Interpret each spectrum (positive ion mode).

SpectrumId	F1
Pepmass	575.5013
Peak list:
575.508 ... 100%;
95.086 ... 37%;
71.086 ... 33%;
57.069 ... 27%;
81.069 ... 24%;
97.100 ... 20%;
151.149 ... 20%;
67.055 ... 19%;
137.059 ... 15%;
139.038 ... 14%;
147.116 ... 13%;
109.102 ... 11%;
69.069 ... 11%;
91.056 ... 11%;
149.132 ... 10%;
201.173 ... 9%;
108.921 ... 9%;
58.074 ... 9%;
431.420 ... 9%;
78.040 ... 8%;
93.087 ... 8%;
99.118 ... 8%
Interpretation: Ranked ion formulas (unconfirmed): C37H67O4+ (score 0.81, explains 73%). If right, neutral C37H66O4, [M+H]+. Assuming C37H67O4+: assigned ions: 151.149 C11H19+, 149.132 C11H17+, 147.116 C11H15+, 139.038 C7H7O3+, 137.059 C8H9O2+, 109.102 C8H13+, 99.118 C7H15+, 97.100 C7H13+, 95.086 C7H11+, 81.069 C6H9+, 71.086 C5H11+, 69.069 C5H9+, 67.055 C5H7+, 57.069 C4H9+. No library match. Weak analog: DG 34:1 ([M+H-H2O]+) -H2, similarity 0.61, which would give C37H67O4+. It comes off at 16.6 min.

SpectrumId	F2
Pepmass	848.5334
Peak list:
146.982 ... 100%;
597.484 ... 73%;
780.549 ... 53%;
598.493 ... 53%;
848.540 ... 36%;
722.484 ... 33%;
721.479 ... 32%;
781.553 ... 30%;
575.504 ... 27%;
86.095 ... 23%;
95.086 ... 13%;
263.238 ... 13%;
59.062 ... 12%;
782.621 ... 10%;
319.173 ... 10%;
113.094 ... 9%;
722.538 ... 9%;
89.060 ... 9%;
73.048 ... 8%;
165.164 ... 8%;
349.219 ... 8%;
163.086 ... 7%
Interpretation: By mass alone: 165.164 C12H21+, 95.086 C7H11+, 89.060 C4H9O2+, 86.095 C5H12N+. No formula scored well. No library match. It comes off at 16.2 min.

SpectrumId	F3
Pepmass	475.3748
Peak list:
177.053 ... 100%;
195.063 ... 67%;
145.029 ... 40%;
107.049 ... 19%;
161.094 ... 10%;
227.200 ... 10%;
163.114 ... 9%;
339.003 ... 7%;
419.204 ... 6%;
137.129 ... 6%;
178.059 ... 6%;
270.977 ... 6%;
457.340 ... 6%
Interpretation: Ion formula probably C30H51O4+. This scan alone may not settle the call. It comes off at 16.6 min.
Ranked candidates for C30H50O4 [M+H]+: icosyl (E)-3-(4-hydroxy-3-methoxyphenyl)prop-2-enoate, CCCCCCCCCCCCCCCCCCCCOC(=O)C=Cc1ccc(O)c(OC)c1: 0.17 | none of these: 0.83
Annotated peaks: 107.049 = C7H7O+ | 177.053 = C10H9O3+ | 227.200 = C14H27O2+

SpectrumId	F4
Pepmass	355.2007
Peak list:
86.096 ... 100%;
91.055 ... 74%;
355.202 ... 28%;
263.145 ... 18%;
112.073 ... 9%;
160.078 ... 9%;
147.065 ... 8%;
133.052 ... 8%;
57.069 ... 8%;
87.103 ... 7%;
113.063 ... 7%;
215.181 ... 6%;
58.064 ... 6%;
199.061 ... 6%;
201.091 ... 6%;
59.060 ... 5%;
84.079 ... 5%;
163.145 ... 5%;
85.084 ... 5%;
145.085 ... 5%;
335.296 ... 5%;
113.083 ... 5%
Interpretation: The ion is C21H27N2O3+. This scan alone may not settle the call. It comes off at 16.5 min.
Annotated peaks: 57.069 = C4H9+ | 58.064 = C3H8N+ | 59.060 = C2H7N2+ | 86.096 = C5H12N+ | 91.055 = C7H7+ | 145.085 = C7H13O3+ | 201.091 = C13H13O2+ | 355.202 = C21H27N2O3+ (precursor)

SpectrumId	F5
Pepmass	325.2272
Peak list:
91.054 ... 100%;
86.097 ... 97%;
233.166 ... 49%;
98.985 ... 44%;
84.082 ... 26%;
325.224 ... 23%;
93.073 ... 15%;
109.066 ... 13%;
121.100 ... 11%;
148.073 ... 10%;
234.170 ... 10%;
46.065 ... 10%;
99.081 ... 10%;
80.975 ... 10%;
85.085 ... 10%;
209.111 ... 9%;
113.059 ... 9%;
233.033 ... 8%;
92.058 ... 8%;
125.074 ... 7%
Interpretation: Likely Denatonium, CC[N+](CC)(CC(=O)Nc1c(C)cccc1C)Cc1ccccc1 (C21H29N2O, [M]+). It comes off at 16.4 min.
Ranked candidates for C21H29N2O [M]+: Denatonium, CC[N+](CC)(CC(=O)Nc1c(C)cccc1C)Cc1ccccc1: 0.87 | none of these: 0.13
Annotated peaks: 46.065 = C2H8N+ | 84.082 = C5H10N+ | 86.097 = C5H12N+ | 91.054 = C7H7+ benzyl/tropylium | 99.081 = C6H11O+ | 121.100 = C9H13+ | 325.224 = C21H29N2O+ (precursor)

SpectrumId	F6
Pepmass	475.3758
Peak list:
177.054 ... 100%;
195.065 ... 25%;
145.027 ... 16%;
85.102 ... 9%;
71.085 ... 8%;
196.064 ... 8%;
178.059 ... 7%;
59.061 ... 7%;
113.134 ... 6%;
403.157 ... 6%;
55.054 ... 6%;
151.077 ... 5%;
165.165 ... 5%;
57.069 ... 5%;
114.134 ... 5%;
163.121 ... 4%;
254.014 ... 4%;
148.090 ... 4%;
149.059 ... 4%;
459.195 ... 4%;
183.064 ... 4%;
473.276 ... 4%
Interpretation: Ion formula probably C30H51O4+. This scan alone may not settle the call. It comes off at 16.6 min.
Ranked candidates for C30H50O4 [M+H]+: icosyl (E)-3-(4-hydroxy-3-methoxyphenyl)prop-2-enoate, CCCCCCCCCCCCCCCCCCCCOC(=O)C=Cc1ccc(O)c(OC)c1: 0.27 | none of these: 0.73
Annotated peaks: 55.054 = C4H7+ | 57.069 = C4H9+ | 71.085 = C5H11+ | 177.054 = C10H9O3+ | 195.065 = C10H11O4+

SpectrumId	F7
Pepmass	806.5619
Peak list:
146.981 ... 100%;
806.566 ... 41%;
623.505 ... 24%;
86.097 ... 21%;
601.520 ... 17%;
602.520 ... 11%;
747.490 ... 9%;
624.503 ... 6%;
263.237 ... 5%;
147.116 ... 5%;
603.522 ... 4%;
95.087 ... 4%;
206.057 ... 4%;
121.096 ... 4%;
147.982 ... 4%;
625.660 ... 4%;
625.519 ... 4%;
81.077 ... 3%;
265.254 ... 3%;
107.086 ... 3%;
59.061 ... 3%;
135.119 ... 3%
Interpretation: Ion formula probably C44H82NNaO8P+. It comes off at 16.4 min.
Annotated peaks: 86.097 = C5H12N+ | 146.981 = C2H5NaO4P+ | 147.116 = C11H15+ | 263.237 = C18H31O+ | 601.520 = C39H69O4+ | 623.505 = C41H67O4+ | 747.490 = C41H73NaO8P+ (loss of C3H9N) | 806.566 = C44H82NNaO8P+ (precursor)

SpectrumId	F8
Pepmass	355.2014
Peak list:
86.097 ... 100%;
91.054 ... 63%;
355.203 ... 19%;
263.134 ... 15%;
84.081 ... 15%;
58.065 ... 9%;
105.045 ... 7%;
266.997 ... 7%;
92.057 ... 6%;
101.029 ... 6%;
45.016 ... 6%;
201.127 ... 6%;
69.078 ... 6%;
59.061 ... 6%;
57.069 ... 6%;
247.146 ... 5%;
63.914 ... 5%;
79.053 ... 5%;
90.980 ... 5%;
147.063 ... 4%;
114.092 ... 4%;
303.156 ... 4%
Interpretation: The ion is C21H27N2O3+. This scan alone may not settle the call. It comes off at 16.2 min.
Annotated peaks: 58.065 = C3H8N+ | 59.061 = C2H7N2+ | 84.081 = C5H10N+ | 86.097 = C5H12N+ | 91.054 = C7H7+ | 105.045 = C6H5N2+ | 201.127 = C14H17O+ | 355.203 = C21H27N2O3+ (precursor)

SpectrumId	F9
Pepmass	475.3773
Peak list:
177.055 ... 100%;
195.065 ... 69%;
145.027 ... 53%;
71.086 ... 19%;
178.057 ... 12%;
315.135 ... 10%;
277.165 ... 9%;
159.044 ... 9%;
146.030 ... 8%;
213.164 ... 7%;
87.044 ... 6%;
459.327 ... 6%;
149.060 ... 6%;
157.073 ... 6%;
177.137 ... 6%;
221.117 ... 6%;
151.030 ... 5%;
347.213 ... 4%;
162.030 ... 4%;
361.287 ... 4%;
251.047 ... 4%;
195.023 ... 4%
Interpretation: Tentatively icosyl (E)-3-(4-hydroxy-3-methoxyphenyl)prop-2-enoate, CCCCCCCCCCCCCCCCCCCCOC(=O)C=Cc1ccc(O)c(OC)c1 or a related isomer (C30H50O4, [M+H]+). It comes off at 16.6 min.
Ranked candidates for C30H50O4 [M+H]+: icosyl (E)-3-(4-hydroxy-3-methoxyphenyl)prop-2-enoate, CCCCCCCCCCCCCCCCCCCCOC(=O)C=Cc1ccc(O)c(OC)c1: 0.63 | none of these: 0.37
Annotated peaks: 71.086 = C5H11+ | 87.044 = C4H7O2+ | 149.060 = C9H9O2+ | 159.044 = C10H7O2+ | 177.055 = C10H9O3+ | 195.065 = C10H11O4+ | 213.164 = C16H21+ | 221.117 = C13H17O3+ | 361.287 = C27H37+

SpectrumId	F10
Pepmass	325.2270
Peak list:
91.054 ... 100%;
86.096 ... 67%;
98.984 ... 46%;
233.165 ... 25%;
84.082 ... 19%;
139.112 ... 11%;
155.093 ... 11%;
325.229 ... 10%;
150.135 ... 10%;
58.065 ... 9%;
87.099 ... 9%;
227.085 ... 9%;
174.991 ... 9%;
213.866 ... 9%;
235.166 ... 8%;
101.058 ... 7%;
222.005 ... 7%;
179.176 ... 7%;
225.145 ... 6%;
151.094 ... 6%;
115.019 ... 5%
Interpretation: Likely Denatonium, CC[N+](CC)(CC(=O)Nc1c(C)cccc1C)Cc1ccccc1 (C21H29N2O, [M]+). It comes off at 16.3 min.
Ranked candidates for C21H29N2O [M]+: Denatonium, CC[N+](CC)(CC(=O)Nc1c(C)cccc1C)Cc1ccccc1: 0.87 | none of these: 0.13
Annotated peaks: 58.065 = C3H8N+ | 84.082 = C5H10N+ | 86.096 = C5H12N+ | 91.054 = C7H7+ benzyl/tropylium | 139.112 = C9H15O+ | 233.165 = C14H21N2O+ (loss of C7H8) | 325.229 = C21H29N2O+ (precursor)

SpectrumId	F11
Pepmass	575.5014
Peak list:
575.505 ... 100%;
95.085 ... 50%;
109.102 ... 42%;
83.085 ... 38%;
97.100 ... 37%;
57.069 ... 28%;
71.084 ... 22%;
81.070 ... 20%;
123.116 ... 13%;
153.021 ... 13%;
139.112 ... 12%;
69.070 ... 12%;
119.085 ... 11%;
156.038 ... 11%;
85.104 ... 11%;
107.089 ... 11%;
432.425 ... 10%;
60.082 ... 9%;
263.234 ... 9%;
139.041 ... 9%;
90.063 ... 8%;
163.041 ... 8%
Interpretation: Ion formula probably C37H67O4+. This scan alone may not settle the call. It comes off at 16.6 min.

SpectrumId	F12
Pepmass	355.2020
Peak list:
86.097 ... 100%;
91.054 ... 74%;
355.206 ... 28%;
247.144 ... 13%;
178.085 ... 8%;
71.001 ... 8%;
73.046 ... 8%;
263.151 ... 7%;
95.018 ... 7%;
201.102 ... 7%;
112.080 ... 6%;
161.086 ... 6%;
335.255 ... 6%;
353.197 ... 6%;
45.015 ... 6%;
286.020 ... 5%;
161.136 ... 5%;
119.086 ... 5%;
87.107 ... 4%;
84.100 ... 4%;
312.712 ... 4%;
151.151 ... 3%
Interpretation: The ion is C21H27N2O3+. This scan alone may not settle the call. It comes off at 16.4 min.
Annotated peaks: 86.097 = C5H12N+ | 91.054 = C7H7+ | 119.086 = C9H11+ | 201.102 = C12H13N2O+ | 247.144 = C14H19N2O2+

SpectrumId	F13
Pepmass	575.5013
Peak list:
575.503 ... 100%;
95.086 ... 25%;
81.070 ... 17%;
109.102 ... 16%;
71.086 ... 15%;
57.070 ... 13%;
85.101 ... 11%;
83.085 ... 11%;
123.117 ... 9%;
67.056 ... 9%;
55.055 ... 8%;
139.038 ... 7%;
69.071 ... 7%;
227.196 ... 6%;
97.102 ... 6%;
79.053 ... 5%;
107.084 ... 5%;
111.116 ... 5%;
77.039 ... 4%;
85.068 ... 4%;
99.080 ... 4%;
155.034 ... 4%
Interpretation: Ion C37H67O4+, likely [M+H-H2O]+ of C37H68O5; structure open. It comes off at 16.6 min.
Annotated peaks: 55.055 = C4H7+ | 57.070 = C4H9+ | 69.071 = C5H9+ | 71.086 = C5H11+ | 77.039 = C6H5+ | 79.053 = C6H7+ | 81.070 = C6H9+ | 83.085 = C6H11+ | 85.101 = C6H13+ | 95.086 = C7H11+ | 97.102 = C7H13+ | 99.080 = C6H11O+ | 109.102 = C8H13+ | 111.116 = C8H15+ | 123.117 = C9H15+ | 139.038 = C7H7O3+ | 155.034 = C7H7O4+ | 575.503 = C37H67O4+ (precursor)

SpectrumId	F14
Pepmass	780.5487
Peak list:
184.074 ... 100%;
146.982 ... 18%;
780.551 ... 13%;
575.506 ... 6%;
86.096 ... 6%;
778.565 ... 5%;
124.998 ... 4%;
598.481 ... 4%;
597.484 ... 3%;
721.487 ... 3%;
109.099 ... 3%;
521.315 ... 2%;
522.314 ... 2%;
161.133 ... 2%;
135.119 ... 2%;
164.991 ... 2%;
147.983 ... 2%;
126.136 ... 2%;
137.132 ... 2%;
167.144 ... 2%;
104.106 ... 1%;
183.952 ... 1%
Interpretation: Ion formula probably C42H80NNaO8P+. It comes off at 16.4 min.
Annotated peaks: 86.096 = C5H12N+ | 146.982 = C2H5NaO4P+ | 780.551 = C42H80NNaO8P+ (precursor)

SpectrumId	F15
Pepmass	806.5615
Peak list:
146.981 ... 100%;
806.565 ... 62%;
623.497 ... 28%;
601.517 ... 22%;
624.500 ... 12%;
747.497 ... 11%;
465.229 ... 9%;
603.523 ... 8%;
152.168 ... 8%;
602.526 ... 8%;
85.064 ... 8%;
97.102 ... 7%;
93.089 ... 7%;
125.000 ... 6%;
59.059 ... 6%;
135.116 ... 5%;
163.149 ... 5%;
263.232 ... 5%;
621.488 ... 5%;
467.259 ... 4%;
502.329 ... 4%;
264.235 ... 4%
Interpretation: Ion formula probably C46H81NO8P+. This scan alone may not settle the call. It comes off at 16.3 min.

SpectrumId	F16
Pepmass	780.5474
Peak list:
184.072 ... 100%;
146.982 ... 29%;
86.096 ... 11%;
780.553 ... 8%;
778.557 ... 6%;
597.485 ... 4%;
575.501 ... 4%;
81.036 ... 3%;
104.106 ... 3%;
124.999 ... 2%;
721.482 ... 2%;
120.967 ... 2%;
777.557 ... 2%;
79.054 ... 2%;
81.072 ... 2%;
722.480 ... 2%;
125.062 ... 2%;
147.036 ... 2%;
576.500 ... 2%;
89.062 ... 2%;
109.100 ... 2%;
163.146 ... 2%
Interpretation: Probably PC 36:5, C44H78NO8P, as [M+H]+. It comes off at 16.4 min.
Annotated peaks: 86.096 = C5H12N+ | 184.072 = C5H15NO4P+ | 780.553 = C44H79NO8P+ (precursor)

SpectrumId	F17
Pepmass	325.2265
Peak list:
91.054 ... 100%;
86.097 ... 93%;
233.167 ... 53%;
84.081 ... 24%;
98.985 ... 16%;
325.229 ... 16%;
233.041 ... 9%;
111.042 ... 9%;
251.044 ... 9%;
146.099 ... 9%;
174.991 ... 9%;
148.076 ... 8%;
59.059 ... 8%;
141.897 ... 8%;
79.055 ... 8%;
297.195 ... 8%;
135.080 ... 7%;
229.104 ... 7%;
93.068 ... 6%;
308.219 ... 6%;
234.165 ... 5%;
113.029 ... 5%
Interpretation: Likely Denatonium, CC[N+](CC)(CC(=O)Nc1c(C)cccc1C)Cc1ccccc1 (C21H29N2O, [M]+). It comes off at 16.4 min.
Ranked candidates for C21H29N2O [M]+: Denatonium, CC[N+](CC)(CC(=O)Nc1c(C)cccc1C)Cc1ccccc1: 0.87 | none of these: 0.13
Annotated peaks: 59.059 = C2H7N2+ | 79.055 = C6H7+ (*c1ccccc1) | 84.081 = C5H10N+ | 86.097 = C5H12N+ | 91.054 = C7H7+ benzyl/tropylium | 135.080 = C9H11O+ | 148.076 = C9H10NO+ (*C(=O)Nc1c(C)cccc1C) | 297.195 = C19H25N2O+ (loss of C2H4) | 325.229 = C21H29N2O+ (precursor)

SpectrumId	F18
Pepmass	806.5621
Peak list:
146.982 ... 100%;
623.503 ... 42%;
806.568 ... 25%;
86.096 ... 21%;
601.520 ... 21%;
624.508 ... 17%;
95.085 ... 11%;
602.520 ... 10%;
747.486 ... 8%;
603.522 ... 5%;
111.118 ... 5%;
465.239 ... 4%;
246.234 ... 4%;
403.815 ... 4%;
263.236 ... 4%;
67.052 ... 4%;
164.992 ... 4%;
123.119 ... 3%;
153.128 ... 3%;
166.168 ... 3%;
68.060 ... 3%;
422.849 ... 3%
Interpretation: Ion formula probably C44H82NNaO8P+. It comes off at 16.4 min.
Annotated peaks: 86.096 = C5H12N+ | 95.085 = C7H11+ | 146.982 = C2H5NaO4P+ | 465.239 = C23H39NaO6P+ | 601.520 = C39H69O4+ | 806.568 = C44H82NNaO8P+ (precursor)

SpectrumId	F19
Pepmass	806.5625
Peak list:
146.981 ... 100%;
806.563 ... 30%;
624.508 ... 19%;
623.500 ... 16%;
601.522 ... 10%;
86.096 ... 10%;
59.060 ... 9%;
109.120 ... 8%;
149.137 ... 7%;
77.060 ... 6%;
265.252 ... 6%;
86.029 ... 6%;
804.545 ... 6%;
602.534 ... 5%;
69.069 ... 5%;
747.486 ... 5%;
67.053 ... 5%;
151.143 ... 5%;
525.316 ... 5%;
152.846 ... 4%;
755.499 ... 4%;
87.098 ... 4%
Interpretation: A weak lead: PC 36:3, C44H82NO8P, [M+Na]+. It comes off at 16.3 min.
Annotated peaks: 67.053 = C5H7+ | 69.069 = C5H9+ | 77.060 = C3H9O2+ | 86.096 = C5H12N+ | 146.981 = C2H5NaO4P+ | 265.252 = C18H33O+ | 806.563 = C44H82NNaO8P+ (precursor)

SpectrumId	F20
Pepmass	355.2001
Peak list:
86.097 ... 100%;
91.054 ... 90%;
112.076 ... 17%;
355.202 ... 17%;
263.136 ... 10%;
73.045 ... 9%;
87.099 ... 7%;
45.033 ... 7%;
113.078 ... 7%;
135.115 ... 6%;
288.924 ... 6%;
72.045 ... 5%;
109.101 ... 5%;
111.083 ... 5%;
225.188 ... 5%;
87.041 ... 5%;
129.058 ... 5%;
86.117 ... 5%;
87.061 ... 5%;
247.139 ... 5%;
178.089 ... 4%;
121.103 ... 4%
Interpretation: The ion is C21H27N2O3+. This scan alone may not settle the call. It comes off at 16.4 min.
Annotated peaks: 45.033 = C2H5O+ | 72.045 = C3H6NO+ | 86.097 = C5H12N+ | 91.054 = C7H7+ | 109.101 = C8H13+ | 112.076 = C6H10NO+ | 355.202 = C21H27N2O3+ (precursor)

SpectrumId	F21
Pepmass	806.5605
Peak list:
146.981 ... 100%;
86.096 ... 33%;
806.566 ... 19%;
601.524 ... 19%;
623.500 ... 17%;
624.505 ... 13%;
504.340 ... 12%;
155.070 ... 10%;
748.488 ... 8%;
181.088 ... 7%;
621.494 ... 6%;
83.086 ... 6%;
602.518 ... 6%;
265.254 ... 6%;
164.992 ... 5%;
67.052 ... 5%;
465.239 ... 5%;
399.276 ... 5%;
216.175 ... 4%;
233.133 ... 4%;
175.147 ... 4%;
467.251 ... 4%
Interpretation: Ion formula probably C44H82NNaO8P+. This scan alone may not settle the call. It comes off at 16.3 min.
Annotated peaks: 83.086 = C6H11+ | 86.096 = C5H12N+ | 146.981 = C2H5NaO4P+ | 155.070 = C8H11O3+ | 164.992 = C2H7NaO5P+ | 216.175 = C15H22N+ | 233.133 = C18H17+ | 465.239 = C23H39NaO6P+ | 504.340 = C24H52NNaO6P+ | 624.505 = C35H72NNaO4P+ | 748.488 = C40H72NNaO8P+ (loss of C4H10) | 806.566 = C44H82NNaO8P+ (precursor)

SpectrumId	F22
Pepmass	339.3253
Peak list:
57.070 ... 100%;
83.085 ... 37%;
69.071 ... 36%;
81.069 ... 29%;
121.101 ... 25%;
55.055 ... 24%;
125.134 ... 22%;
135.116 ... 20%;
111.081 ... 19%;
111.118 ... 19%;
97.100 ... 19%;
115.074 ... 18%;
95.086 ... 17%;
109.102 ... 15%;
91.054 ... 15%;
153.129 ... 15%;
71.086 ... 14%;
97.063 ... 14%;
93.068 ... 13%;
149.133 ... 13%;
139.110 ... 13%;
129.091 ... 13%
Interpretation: Tentatively 8-hydroxydocosanoic acid, CCCCCCCCCCCCCCC(O)CCCCCCC(=O)O or a related isomer (C22H44O3, [M+H-H2O]+). It comes off at 16.5 min.
Annotated peaks: 55.055 = C4H7+ | 57.070 = C4H9+ | 69.071 = C5H9+ | 71.086 = C5H11+ | 81.069 = C6H9+ | 83.085 = C6H11+ | 91.054 = C7H7+ | 95.086 = C7H11+ | 97.100 = C7H13+ | 109.102 = C8H13+ | 115.074 = C6H11O2+ | 121.101 = C9H13+ | 129.091 = C7H13O2+ | 135.116 = C10H15+ | 149.133 = C11H17+

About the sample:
Instrument: Bruker Daltonics maXis series
Preparation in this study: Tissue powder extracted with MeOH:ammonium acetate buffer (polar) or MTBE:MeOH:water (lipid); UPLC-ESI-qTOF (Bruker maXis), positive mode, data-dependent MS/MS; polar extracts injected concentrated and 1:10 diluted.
Study design: Leaf blades and pitcher tissue of the carnivorous hybrid Nepenthes x ventrata were compared by untargeted LC-MS metabolomics. Pitchers were either fed Drosophila melanogaster for 72 h or left unfed, and polar and non-polar extracts were analysed.
Run details: run type: pooled QC; method: diluted 1:10 injection, positive mode
Title: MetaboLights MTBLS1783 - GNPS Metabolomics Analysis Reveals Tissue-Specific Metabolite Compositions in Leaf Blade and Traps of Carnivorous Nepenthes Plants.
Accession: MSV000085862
